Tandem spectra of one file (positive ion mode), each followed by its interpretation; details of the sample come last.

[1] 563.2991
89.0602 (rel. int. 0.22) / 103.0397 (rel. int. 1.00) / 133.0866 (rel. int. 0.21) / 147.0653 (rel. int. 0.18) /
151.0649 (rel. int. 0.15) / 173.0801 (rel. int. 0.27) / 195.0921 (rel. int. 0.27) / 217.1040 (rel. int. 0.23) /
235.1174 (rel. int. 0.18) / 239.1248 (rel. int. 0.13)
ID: Small ions: 133.0866 C6H13O3+, 103.0397 C4H7O3+, 89.0602 C4H9O2+. Possible markers: 133.0866 (polyethylene glycol unit), 89.0602 (polyethylene glycol unit). Observed at 223 s.

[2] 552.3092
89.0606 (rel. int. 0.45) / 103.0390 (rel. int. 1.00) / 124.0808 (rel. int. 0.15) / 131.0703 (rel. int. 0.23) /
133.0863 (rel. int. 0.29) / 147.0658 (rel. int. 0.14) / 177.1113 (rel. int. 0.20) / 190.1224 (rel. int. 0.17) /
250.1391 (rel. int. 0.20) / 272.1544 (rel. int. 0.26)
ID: Small ions: 133.0863 C6H13O3+, 131.0703 C6H11O3+, 103.0390 C4H7O3+. Possible markers: 133.0863 (polyethylene glycol unit). Observed at 224 s.

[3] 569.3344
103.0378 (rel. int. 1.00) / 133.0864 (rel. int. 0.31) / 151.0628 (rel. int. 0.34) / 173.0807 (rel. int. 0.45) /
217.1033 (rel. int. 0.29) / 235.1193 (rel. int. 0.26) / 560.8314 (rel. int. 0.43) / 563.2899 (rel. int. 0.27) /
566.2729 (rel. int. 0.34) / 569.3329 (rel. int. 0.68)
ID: Small ions: 133.0864 C6H13O3+, 103.0378 C4H7O3+. Possible markers: 133.0864 (polyethylene glycol unit). Observed at 224 s.

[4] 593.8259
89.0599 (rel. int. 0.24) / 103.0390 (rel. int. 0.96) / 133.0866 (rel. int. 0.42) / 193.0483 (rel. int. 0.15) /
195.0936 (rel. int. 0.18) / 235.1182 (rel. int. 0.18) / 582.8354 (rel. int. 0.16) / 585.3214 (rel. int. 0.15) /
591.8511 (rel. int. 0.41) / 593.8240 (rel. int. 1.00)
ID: Small ions: 133.0866 C6H13O3+, 103.0390 C4H7O3+, 89.0599 C4H9O2+. Possible markers: 133.0866 (polyethylene glycol unit), 89.0599 (polyethylene glycol unit). Observed at 225 s.

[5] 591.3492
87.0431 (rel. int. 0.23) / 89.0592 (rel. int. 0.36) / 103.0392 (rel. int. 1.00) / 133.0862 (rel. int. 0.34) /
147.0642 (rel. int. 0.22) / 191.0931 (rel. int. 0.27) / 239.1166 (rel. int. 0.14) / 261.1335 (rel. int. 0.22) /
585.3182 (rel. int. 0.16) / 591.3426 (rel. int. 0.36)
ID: Small ions: 133.0862 C6H13O3+, 103.0392 C4H7O3+, 89.0592 C4H9O2+, 87.0431 C4H7O2+. Possible markers: 133.0862 (polyethylene glycol unit), 89.0592 (polyethylene glycol unit). Observed at 225 s.

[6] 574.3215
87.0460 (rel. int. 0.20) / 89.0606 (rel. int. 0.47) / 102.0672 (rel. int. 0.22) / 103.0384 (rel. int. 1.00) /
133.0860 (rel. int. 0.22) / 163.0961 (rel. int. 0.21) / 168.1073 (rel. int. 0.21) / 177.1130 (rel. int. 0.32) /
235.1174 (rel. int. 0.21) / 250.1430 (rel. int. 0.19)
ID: Small ions: 133.0860 C6H13O3+, 103.0384 C4H7O3+. Possible markers: 133.0860 (polyethylene glycol unit). Observed at 226 s.

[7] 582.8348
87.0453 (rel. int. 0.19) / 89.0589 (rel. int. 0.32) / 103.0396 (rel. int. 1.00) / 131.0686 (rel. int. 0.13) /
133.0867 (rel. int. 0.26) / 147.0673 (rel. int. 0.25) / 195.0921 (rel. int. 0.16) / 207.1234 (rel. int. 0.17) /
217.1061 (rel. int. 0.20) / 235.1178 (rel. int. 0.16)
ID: Small ions: 103.0396 C4H7O3+, 89.0589 C4H9O2+. Possible markers: 89.0589 (polyethylene glycol unit). Observed at 226 s.

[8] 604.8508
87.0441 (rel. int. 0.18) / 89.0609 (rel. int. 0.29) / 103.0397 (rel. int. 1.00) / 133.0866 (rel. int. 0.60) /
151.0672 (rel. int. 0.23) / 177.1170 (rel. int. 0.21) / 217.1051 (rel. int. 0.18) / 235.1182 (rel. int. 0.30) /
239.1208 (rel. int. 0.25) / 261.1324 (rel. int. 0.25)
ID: Small ions: 133.0866 C6H13O3+, 103.0397 C4H7O3+, 87.0441 C4H7O2+. Possible markers: 133.0866 (polyethylene glycol unit). Observed at 227 s.

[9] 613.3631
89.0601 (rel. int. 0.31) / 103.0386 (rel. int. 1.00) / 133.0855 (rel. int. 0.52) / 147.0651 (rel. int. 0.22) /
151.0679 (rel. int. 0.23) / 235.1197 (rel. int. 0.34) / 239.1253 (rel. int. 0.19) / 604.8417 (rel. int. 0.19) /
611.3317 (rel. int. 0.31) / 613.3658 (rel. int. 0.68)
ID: Small ions: 103.0386 C4H7O3+, 89.0601 C4H9O2+. Possible markers: 89.0601 (polyethylene glycol unit). Observed at 227 s.

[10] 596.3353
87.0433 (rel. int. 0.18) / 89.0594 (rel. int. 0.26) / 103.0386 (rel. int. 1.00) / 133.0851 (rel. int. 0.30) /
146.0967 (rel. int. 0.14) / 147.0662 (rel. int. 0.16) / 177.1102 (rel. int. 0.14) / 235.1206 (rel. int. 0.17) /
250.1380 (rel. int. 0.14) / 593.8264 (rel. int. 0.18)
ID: Small ions: 146.0967 C10H12N+, 103.0386 C4H7O3+, 89.0594 C4H9O2+, 87.0433 C4H7O2+. Possible markers: 89.0594 (polyethylene glycol unit). Observed at 228 s.

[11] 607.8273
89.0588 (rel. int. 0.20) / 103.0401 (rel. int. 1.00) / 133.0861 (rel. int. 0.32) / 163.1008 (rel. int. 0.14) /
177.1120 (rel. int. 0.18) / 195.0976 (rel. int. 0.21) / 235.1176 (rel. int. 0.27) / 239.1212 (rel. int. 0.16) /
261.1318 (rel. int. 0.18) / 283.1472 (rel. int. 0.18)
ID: Small ions: 133.0861 C6H13O3+, 89.0588 C4H9O2+. Possible markers: 133.0861 (polyethylene glycol unit), 89.0588 (polyethylene glycol unit). Observed at 228 s.

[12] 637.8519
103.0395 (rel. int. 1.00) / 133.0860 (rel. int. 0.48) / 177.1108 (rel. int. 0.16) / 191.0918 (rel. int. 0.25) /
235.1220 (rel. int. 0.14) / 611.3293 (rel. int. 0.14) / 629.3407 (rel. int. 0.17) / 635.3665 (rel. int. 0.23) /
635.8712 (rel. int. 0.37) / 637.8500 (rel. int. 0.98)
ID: Small ions: 133.0860 C6H13O3+, 103.0395 C4H7O3+. Possible markers: 133.0860 (polyethylene glycol unit). Observed at 228 s.

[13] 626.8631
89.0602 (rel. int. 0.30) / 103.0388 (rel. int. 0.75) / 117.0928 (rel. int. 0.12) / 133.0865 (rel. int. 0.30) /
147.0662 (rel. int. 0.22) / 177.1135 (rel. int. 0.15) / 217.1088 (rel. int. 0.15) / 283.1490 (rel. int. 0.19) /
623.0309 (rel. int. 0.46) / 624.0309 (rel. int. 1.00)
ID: Small ions: 133.0865 C6H13O3+, 103.0388 C4H7O3+, 89.0602 C4H9O2+. Possible markers: 133.0865 (polyethylene glycol unit), 89.0602 (polyethylene glycol unit). Observed at 229 s.

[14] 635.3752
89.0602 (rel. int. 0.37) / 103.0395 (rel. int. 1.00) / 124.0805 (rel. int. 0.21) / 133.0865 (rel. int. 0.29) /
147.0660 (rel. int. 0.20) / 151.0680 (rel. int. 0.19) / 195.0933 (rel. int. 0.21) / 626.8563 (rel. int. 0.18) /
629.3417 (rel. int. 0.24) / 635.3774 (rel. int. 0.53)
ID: Small ions: 133.0865 C6H13O3+, 103.0395 C4H7O3+, 89.0602 C4H9O2+. Possible markers: 133.0865 (polyethylene glycol unit), 89.0602 (polyethylene glycol unit). Observed at 229 s.

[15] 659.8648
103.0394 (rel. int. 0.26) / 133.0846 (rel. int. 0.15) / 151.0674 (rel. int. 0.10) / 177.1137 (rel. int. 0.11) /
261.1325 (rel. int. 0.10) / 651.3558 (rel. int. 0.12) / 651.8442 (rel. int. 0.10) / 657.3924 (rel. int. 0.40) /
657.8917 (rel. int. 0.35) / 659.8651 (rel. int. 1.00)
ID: Small ions: 103.0394 C4H7O3+. Observed at 230 s.

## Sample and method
Source: Homo sapiens
Acquired on: maXis impact HD
Material: stool (fecal swab)
Method: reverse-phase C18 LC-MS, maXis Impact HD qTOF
Extract: 90% ethanol-water
Data set: American Gut Phase 1 - Metabolomics
Keywords: human, stool, fecal, metabolome
